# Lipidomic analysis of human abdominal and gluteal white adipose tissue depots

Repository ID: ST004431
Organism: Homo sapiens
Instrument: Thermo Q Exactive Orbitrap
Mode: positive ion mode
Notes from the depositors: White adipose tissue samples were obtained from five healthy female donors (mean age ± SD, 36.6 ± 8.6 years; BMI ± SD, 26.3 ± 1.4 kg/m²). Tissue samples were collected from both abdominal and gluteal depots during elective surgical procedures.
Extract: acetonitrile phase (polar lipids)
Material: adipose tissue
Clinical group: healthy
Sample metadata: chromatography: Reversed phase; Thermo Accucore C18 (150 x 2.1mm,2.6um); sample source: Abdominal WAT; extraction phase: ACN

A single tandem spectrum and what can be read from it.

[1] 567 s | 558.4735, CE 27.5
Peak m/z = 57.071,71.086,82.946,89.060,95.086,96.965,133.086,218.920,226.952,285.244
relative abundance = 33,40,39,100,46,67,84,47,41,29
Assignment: Tentative composition C32H64NO6+.
Peak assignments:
  57.071: C4H9+
  71.086: C5H11+
  95.086: C7H11+
  285.244: C17H33O3+
